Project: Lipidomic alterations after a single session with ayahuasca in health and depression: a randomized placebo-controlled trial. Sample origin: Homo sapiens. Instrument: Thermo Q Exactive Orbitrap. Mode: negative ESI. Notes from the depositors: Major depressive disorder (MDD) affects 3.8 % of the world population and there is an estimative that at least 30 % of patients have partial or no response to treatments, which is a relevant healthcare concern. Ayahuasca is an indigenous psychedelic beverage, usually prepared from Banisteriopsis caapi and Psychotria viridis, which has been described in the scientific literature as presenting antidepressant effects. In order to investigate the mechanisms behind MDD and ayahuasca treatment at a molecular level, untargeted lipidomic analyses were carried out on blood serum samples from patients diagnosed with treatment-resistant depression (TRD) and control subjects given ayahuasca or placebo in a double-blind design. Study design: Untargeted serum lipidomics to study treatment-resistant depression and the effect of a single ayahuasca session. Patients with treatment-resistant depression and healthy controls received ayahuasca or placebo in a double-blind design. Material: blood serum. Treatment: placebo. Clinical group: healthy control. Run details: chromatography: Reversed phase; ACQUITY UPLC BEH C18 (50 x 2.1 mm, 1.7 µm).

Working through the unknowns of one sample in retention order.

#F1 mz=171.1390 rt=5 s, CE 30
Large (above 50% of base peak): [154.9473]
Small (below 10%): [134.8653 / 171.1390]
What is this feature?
Likely formula C10H20O2 ([M-H]-, ion C10H19O2-). Some main peaks are unassigned, so the spectrum may be mixed.

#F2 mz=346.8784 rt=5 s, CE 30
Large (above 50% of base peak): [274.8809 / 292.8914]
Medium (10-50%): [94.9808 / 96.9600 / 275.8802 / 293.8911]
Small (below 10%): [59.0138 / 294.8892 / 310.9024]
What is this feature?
Reads as inorganic or metal-containing ion.

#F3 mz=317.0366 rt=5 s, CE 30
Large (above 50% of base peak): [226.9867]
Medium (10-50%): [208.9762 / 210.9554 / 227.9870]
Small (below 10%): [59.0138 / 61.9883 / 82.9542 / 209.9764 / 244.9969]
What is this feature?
Reads as inorganic or metal-containing ion.

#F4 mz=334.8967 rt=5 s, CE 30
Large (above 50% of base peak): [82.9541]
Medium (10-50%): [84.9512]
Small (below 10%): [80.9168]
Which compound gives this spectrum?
Reads as inorganic or metal-containing ion.

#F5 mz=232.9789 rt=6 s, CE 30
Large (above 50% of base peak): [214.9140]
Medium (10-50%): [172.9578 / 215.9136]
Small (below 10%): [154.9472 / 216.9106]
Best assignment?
Reads as inorganic or metal-containing ion. The spectrum may be mixed.

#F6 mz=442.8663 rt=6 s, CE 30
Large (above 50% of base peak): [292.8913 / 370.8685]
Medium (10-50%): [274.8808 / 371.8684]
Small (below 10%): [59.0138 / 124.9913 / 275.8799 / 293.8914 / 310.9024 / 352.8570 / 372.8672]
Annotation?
Reads as inorganic or metal-containing ion.

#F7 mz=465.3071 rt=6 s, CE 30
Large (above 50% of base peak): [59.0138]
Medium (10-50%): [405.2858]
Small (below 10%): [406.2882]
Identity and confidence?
Losses from the precursor: C2H4O2 to 405.2858. By mass alone: 59.0138 C2H3O2-.

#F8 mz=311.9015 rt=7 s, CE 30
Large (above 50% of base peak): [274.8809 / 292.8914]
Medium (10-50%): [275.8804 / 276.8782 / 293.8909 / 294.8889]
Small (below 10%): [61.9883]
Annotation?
Reads as inorganic or metal-containing ion. The spectrum may be mixed.

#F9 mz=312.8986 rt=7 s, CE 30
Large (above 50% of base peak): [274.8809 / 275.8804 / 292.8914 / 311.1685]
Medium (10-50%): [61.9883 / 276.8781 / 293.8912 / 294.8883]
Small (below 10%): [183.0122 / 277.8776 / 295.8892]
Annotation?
Reads as inorganic or metal-containing ion.

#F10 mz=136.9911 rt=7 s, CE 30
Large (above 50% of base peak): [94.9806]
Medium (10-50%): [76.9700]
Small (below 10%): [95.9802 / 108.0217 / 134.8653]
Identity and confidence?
Reads as inorganic or metal-containing ion. The spectrum may be mixed.

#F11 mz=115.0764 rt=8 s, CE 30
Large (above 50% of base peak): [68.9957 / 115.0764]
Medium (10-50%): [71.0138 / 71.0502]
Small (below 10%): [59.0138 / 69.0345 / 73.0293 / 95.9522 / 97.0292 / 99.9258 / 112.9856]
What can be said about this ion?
Likely formula C6H12O2 ([M-H]-, ion C6H11O2-).

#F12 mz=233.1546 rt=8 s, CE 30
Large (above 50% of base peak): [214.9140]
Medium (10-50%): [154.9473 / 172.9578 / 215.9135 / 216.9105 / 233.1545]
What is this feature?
Reads as inorganic or metal-containing ion. The spectrum may be mixed.

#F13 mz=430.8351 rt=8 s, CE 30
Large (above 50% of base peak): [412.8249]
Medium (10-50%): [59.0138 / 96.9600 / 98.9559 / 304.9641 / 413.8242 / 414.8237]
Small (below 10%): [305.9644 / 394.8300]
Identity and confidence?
Reads as inorganic or metal-containing ion.

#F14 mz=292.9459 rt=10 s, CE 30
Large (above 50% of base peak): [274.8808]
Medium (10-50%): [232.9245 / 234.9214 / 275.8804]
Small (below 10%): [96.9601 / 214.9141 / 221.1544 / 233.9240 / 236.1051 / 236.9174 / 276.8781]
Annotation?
Reads as inorganic or metal-containing ion. The spectrum may be mixed.

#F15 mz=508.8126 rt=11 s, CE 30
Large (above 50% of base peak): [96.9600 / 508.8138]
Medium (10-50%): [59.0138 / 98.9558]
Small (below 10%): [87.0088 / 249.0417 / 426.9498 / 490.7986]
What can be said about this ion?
Reads as inorganic or metal-containing ion.

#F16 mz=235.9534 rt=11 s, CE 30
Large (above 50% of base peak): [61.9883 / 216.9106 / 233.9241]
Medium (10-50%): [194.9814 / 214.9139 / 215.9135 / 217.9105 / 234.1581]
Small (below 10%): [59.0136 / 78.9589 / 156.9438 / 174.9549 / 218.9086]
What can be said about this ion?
Reads as inorganic or metal-containing ion.

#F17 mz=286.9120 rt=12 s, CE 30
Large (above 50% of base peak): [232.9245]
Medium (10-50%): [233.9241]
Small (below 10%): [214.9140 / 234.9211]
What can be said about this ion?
Reads as inorganic or metal-containing ion.

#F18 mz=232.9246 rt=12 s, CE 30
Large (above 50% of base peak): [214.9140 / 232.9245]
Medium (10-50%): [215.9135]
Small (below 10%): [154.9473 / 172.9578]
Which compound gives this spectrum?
Reads as inorganic or metal-containing ion.

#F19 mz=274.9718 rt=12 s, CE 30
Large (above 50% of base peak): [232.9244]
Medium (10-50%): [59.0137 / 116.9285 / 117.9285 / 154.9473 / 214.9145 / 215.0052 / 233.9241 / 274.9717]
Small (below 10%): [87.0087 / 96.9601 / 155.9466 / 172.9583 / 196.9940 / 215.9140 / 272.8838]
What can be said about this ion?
Reads as inorganic or metal-containing ion.
